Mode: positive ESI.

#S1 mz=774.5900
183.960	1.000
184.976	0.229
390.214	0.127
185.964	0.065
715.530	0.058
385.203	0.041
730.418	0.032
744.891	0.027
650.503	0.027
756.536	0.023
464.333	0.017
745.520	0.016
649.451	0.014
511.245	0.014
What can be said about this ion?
Ion formula probably C46H80NO8+. A better scan would help confirm this. Much of the strong signal is not assigned to this ion. Retention time: 1195 s.

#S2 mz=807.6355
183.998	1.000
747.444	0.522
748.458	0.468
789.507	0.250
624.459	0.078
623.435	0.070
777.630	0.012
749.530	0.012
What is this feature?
Ion formula probably C47H88N2O6P+. A better scan would help confirm this. Much of the strong signal is not assigned to this ion. Retention time: 1196 s.

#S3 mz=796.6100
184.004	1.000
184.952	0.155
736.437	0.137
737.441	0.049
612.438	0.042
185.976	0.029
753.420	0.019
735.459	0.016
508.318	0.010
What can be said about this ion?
Tentatively the lipid PC 38:3 (C46H86NO8P, [M+H-H2O]+). The selected precursor is its M+2 isotope peak. Retention time: 1201 s.

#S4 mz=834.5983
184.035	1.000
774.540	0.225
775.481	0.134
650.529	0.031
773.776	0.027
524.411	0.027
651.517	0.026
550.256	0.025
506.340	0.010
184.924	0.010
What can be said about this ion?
Ion formula probably C48H85NO8P+. A better scan would help confirm this. Retention time: 1205 s.

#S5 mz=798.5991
184.017	1.000 = C7H7NO3P+
673.474	0.142
674.487	0.105
184.972	0.073
186.082	0.040
755.522	0.025
762.421	0.018
510.378	0.018
Best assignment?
Ion formula probably C45H85NO8P+. Retention time: 1205 s.

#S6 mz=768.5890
183.979	1.000
708.427	0.271
709.517	0.146 = C41H74O7P+
627.447	0.091
502.334	0.076
707.482	0.038
506.425	0.016
482.322	0.012
Identity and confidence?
Likely formula C44H82NO7P ([M+H]+, ion C44H83NO7P+). Class: Glycerophospholipids. A better scan would help confirm this. Retention time: 1209 s.

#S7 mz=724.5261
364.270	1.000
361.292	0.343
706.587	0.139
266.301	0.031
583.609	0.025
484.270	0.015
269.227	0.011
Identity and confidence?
Ion formula probably C41H75NO7P+. A better scan would help confirm this. Retention time: 1213 s.

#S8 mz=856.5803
673.517	1.000
146.982	0.388 = C2H5NaO4P+
651.535	0.205
797.510	0.144 = C45H75NaO8P+
513.238	0.044 = C27H39NaO6P+
856.585	0.025 = C48H84NNaO8P+ (precursor)
469.269	0.020
95.085	0.011
What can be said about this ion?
Tentatively the lipid PC 40:6 (C48H84NO8P, [M+Na]+). Retention time: 1213 s.

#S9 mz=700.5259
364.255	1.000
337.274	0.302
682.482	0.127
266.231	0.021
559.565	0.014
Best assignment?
Ion formula probably C39H75NO7P+. A better scan would help confirm this. Retention time: 1227 s.

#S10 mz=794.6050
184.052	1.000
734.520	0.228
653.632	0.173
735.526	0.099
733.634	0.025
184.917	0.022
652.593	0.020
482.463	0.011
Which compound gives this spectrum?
Ion formula probably C46H85NO7P+. A better scan would help confirm this. Retention time: 1244 s.

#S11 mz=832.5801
649.517	1.000
146.982	0.393 = C2H5NaO4P+
773.510	0.189 = C43H75NaO8P+
627.535	0.156
341.305	0.071 = C21H41O3+
832.583	0.054 = C46H84NNaO8P+ (precursor)
489.238	0.043 = C25H39NaO6P+
469.269	0.015
506.362	0.011
203.179	0.011
Identity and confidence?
Tentatively the lipid PC 38:4 (C46H84NO8P, [M+Na]+). Retention time: 1246 s.

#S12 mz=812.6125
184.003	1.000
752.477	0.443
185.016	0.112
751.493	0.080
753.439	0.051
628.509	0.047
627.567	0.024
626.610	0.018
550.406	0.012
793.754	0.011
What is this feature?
Probably PC 38:3, C46H86NO8P, as [M+H]+. Retention time: 1253 s.

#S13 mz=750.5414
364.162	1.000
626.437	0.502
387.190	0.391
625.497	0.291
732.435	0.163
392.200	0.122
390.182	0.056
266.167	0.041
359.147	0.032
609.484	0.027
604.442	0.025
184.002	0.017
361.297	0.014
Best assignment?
Ion formula C43H77NO7P+; adduct and structure open. A better scan would help confirm this. Retention time: 1254 s.

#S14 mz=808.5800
625.517	1.000
146.982	0.610 = C2H5NaO4P+
749.509	0.575 = C41H75NaO8P+
808.583	0.346 = C44H84NNaO8P+ (precursor)
603.535	0.325 = C39H71O4+
184.073	0.066
465.237	0.038
506.359	0.012
524.313	0.010
Identity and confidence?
Ion formula probably C44H84NNaO8P+. Class: Glycerophospholipids. Retention time: 1255 s.

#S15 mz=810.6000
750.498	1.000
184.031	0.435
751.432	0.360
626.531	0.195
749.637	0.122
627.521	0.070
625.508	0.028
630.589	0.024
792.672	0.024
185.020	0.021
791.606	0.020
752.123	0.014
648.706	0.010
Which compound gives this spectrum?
Ion formula probably C46H85NO8P+. A better scan would help confirm this. Much of the strong signal is not assigned to this ion. Retention time: 1260 s.

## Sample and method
Organism: Homo sapiens
MS platform: LTQ Velos ETD
Preparation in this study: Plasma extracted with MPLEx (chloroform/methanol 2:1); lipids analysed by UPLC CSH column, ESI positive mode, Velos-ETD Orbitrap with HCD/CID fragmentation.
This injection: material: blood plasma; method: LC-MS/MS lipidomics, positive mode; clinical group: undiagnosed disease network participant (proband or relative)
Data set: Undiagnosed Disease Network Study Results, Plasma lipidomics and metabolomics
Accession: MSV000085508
